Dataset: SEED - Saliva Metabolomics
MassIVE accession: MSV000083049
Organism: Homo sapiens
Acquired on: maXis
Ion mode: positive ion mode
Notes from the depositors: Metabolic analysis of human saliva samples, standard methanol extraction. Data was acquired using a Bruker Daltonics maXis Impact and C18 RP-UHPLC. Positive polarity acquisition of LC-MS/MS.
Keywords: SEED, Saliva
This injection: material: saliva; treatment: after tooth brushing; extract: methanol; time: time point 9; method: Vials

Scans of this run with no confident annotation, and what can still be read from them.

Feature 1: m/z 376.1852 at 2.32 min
233.1277;1537(C13H17N2O2+) 214.1267;1041 213.1227;10000(C10H17N2O3+) 155.0804;837 136.0753;7329(C8H10NO+) 129.1019;1305(C6H13N2O+) 127.0857;1600(C6H11N2O+) 116.0705;2815(C5H10NO2+) 98.0598;757(C5H8NO+) 70.0648;3396(C4H8N+)
Identity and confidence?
[M+H]+ of C19H25N3O5; probably Tyr-Pro-Pro, NC(Cc1ccc(O)cc1)C(=O)N1CCCC1C(=O)N1CCCC1C(=O)O or a near isomer.
Candidates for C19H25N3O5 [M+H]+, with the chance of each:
Tyr-Pro-Pro, NC(Cc1ccc(O)cc1)C(=O)N1CCCC1C(=O)N1CCCC1C(=O)O, p=0.78
not listed, p=0.22

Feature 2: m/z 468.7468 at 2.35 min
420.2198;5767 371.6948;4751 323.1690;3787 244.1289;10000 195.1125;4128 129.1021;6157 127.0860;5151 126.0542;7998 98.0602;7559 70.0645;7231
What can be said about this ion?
By mass alone: 70.0645 C4H8N+.

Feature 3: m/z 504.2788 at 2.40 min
504.2777;2661(C25H38N5O6+ precursor) 407.2264;4294(C20H31N4O5+ loss of C5H7NO) 310.1747;7886 244.1280;1760 213.1228;10000(C10H17N2O3+) 195.1122;3718(C10H15N2O2+) 155.0809;2004 127.0859;1744(C6H11N2O+) 126.0547;3853(C6H8NO2+) 98.0595;1686(C5H8NO+)
Identity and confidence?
[M+H]+ of C25H37N5O6; probably O=C(O)C1CCCN1C(=O)C1CCCN1C(=O)C1CCCN1C(=O)C1CCCN1C(=O)C1CCCN1 or a near isomer.
Candidates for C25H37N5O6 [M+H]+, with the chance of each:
O=C(O)C1CCCN1C(=O)C1CCCN1C(=O)C1CCCN1C(=O)C1CCCN1C(=O)C1CCCN1, p=0.76
not listed, p=0.24

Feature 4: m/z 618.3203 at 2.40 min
618.3192;2732 465.2510;2651 464.2475;10000 367.1966;7012 349.1854;4500 270.1442;6592 252.1331;4685 195.1121;2761 155.0809;8970 127.0863;3279(C6H11N2O+)
Identity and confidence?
Likely formula C29H43N7O8 ([M+H]+, ion C29H44N7O8+). Likely class: Polypeptides.
Candidates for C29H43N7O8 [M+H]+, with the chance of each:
NCC(=O)N1CCCC1C(=O)N1CCCC1C(=O)N1CCCC1C(=O)N1CCCC1C(=O)N1CCCC1C(=O)NCC(=O)O (in silico), p=0.17
not listed, p=0.83

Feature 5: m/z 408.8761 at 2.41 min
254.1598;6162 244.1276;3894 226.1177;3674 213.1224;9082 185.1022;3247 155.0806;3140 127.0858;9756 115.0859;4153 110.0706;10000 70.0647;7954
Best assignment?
By mass alone: 115.0859 C5H11N2O+, 70.0647 C4H8N+.

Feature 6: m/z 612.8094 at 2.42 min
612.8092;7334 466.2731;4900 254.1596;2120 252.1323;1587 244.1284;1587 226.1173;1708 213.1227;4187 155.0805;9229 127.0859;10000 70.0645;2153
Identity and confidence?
By mass alone: 70.0645 C4H8N+.

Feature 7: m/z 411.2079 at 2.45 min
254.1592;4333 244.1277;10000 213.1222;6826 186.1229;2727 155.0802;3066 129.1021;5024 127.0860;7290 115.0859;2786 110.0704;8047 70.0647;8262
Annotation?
By mass alone: 115.0859 C5H11N2O+, 70.0647 C4H8N+.

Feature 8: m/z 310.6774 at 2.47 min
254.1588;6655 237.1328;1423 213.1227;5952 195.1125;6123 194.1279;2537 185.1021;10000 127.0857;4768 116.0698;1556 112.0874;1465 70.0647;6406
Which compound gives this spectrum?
By mass alone: 70.0647 C4H8N+.

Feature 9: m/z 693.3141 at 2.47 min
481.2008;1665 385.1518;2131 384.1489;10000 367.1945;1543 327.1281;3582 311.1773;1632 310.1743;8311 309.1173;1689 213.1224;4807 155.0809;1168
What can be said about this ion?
No confident match or formula.

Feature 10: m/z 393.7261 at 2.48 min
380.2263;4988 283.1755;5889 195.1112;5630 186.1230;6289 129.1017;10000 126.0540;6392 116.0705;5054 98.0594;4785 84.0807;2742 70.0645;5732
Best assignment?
By mass alone: 116.0705 C5H10NO2+, 84.0807 C5H10N+, 70.0645 C4H8N+.

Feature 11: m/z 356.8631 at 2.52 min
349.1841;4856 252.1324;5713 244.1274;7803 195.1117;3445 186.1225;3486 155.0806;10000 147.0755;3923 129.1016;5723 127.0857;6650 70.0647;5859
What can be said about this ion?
By mass alone: 147.0755 C5H11N2O3+, 70.0647 C4H8N+.

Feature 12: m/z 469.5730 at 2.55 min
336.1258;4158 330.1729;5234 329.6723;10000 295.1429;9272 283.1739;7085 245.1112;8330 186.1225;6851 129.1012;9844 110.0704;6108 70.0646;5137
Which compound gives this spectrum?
By mass alone: 70.0646 C4H8N+.

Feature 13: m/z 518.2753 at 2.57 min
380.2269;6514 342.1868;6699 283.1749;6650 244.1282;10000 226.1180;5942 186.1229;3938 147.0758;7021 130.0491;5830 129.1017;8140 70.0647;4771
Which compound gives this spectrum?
By mass alone: 70.0647 C4H8N+.

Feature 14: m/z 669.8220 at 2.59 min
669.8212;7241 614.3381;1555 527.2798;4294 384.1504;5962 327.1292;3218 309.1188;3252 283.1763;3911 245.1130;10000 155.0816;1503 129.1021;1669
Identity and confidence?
Unknown.

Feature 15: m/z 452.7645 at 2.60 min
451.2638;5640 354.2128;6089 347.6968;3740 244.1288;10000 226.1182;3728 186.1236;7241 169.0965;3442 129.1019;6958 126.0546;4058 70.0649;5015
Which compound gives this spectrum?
By mass alone: 70.0649 C4H8N+.
